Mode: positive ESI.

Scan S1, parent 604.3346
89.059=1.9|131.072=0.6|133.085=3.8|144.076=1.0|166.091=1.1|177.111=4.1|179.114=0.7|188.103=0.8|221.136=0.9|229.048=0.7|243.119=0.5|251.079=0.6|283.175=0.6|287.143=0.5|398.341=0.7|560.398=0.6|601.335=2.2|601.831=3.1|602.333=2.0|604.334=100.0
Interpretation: By mass alone: 144.076 C5H10N3O2+, 89.059 C4H9O2+. Often a marker: 89.059 (polyethylene glycol unit); isomers are possible. No confident formula. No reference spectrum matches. Retention 3.2 min.

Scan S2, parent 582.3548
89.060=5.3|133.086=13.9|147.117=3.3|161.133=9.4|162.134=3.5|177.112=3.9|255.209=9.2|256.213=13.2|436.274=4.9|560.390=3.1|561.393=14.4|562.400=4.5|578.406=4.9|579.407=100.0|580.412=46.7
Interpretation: By mass alone: 161.133 C12H17+, 89.060 C4H9O2+. No confident formula. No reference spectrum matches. Retention 3.2 min.

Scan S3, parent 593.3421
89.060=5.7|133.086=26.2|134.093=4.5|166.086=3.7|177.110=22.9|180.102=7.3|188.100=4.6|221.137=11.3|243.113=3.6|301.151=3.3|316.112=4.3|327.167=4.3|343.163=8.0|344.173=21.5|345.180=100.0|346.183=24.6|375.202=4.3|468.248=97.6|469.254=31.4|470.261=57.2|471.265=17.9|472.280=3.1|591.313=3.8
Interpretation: By mass alone: 133.086 C6H13O3+, 89.060 C4H9O2+. Often a marker: 133.086 (polyethylene glycol unit); isomers are possible. No confident formula. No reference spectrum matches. Retention 3.2 min.

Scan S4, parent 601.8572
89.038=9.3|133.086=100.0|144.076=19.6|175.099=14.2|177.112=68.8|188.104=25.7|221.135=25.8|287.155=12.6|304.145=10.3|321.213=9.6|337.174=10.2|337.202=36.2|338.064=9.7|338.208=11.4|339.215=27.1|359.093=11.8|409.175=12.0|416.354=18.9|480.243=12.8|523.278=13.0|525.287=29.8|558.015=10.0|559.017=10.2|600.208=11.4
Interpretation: By mass alone: 144.076 C5H10N3O2+, 133.086 C6H13O3+, 89.038 C7H5+. Often a marker: 133.086 (polyethylene glycol unit); isomers are possible. No confident formula. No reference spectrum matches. Retention 3.3 min.

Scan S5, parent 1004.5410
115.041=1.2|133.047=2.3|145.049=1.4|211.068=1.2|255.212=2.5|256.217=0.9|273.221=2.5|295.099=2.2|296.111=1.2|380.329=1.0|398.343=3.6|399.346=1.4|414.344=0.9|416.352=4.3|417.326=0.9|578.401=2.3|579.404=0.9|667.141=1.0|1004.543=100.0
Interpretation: Ion C49H82NO20+, likely [M+H]+ of C49H81NO20; structure open. Likely class: Steroids and steroid derivatives. Retention 3.3 min.
Peaks:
  115.041: C8H5N+•
  145.049: C6H9O4+
  273.221: C19H29O+
  295.099: C21H13NO+•
  380.329: C27H42N+
  416.352: C27H46NO2+
  1004.543: C49H82NO20+ precursor

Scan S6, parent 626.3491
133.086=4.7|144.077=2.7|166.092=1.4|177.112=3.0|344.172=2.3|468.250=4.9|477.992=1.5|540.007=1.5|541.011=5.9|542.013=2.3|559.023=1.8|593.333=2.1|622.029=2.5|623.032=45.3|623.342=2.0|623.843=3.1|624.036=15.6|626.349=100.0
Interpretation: Ion formula probably C32H52NO11+. A better scan would help confirm this. Retention 3.3 min.

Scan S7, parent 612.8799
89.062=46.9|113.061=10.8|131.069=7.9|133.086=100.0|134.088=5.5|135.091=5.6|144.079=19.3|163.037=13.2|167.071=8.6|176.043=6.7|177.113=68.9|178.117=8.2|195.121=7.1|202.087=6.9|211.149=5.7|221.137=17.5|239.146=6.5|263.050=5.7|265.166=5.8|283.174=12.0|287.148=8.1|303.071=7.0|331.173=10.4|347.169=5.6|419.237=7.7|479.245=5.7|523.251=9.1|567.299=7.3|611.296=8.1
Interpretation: By mass alone: 135.091 C8H11N2+, 133.086 C6H13O3+. Often a marker: 133.086 (polyethylene glycol unit); isomers are possible. No confident formula. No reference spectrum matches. Retention 3.3 min.

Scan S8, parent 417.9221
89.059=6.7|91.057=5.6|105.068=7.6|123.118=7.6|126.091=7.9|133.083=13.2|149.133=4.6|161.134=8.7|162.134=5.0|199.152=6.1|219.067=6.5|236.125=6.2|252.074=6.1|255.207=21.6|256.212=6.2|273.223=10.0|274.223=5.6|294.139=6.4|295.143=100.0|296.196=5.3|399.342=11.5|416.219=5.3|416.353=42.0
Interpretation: By mass alone: 126.091 C7H12NO+, 89.059 C4H9O2+. No confident formula. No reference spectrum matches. Retention 3.4 min.

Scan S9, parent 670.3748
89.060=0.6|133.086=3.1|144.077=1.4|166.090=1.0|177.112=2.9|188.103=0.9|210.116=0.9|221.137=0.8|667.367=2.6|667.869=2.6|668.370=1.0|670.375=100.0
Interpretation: Ion formula probably C32H57NNaO12+. Another ion of the same compound would help confirm this. Retention 3.4 min.
Peaks:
  89.060: C4H9O2+
  133.086: C6H13O3+
  177.112: C8H17O4+
  221.137: C10H21O5+

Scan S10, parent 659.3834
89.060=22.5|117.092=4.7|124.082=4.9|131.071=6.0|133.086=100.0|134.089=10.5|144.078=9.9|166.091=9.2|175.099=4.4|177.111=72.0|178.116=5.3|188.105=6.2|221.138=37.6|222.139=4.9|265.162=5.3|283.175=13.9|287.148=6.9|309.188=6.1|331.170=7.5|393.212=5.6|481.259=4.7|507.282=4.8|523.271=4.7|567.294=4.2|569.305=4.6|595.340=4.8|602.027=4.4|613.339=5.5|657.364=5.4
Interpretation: By mass alone: 133.086 C6H13O3+, 89.060 C4H9O2+. Often a marker: 133.086 (polyethylene glycol unit), 89.060 (polyethylene glycol unit); isomers are possible. No confident formula. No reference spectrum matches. Retention 3.4 min.

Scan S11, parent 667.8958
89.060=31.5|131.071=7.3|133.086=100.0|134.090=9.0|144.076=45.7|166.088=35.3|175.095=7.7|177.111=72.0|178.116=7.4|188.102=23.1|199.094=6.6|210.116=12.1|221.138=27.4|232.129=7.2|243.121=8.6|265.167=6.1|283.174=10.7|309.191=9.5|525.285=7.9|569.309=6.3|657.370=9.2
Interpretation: By mass alone: 144.076 C5H10N3O2+, 133.086 C6H13O3+, 89.060 C4H9O2+. Often a marker: 133.086 (polyethylene glycol unit), 89.060 (polyethylene glycol unit); isomers are possible. No confident formula. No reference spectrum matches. Retention 3.4 min.

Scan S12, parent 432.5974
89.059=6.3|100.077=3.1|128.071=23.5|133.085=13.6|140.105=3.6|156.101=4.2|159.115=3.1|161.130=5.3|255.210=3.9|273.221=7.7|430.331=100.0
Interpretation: By mass alone: 133.085 C6H13O3+, 128.071 C6H10NO2+, 89.059 C4H9O2+. No confident formula. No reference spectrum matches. Retention 3.4 min.

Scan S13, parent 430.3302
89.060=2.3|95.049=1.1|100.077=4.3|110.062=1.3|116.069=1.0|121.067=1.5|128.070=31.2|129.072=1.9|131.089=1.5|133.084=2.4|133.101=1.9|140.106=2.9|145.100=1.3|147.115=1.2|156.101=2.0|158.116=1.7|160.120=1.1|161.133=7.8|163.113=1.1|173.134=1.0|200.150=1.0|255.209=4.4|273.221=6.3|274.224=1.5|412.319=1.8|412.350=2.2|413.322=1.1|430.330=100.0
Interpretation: Ion C27H44NO3+, likely [M+H]+ of C27H43NO3; structure open. Retention 3.4 min.
Peaks:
  128.070: C6H10NO2+
  133.101: C10H13+
  140.106: C8H14NO+
  156.101: C8H14NO2+
  158.116: C8H16NO2+
  161.133: C12H17+
  273.221: C19H29O+
  412.319: C27H42NO2+ (loss of H2O)
  430.330: C27H44NO3+ precursor

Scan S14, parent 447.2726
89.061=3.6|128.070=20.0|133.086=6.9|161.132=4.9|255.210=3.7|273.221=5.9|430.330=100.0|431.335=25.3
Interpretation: By mass alone: 133.086 C6H13O3+, 128.070 C6H10NO2+. No confident formula. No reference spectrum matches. Retention 3.4 min.

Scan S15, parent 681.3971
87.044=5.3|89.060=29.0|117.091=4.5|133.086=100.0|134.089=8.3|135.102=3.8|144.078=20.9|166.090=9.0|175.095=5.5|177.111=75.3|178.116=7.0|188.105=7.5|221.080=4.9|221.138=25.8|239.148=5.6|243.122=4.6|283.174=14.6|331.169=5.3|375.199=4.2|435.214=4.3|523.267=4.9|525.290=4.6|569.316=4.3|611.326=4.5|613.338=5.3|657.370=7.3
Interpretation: By mass alone: 133.086 C6H13O3+, 89.060 C4H9O2+, 87.044 C4H7O2+. Often a marker: 133.086 (polyethylene glycol unit), 89.060 (polyethylene glycol unit); isomers are possible. No confident formula. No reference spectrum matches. Retention 3.4 min.

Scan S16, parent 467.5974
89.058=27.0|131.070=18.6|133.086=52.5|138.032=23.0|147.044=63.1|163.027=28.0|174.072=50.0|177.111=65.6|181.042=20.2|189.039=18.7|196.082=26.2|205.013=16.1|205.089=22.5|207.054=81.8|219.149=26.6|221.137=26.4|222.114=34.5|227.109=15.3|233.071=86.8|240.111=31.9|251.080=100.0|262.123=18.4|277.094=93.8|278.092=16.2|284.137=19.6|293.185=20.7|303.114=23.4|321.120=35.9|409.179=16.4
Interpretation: By mass alone: 133.086 C6H13O3+, 131.070 C6H11O3+. Often a marker: 133.086 (polyethylene glycol unit); isomers are possible. No confident formula. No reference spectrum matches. Retention 3.5 min.

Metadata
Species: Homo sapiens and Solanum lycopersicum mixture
MS platform: maXis
Study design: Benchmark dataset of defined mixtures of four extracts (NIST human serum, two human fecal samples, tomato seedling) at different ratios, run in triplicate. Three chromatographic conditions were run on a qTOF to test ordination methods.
Sample metadata: serum percent: 0; extract: 70/30 methanol/water, SPE Oasis HLB; material: mixture of human serum (NIST SRM 1950), human fecal extracts and tomato seedling extract
Data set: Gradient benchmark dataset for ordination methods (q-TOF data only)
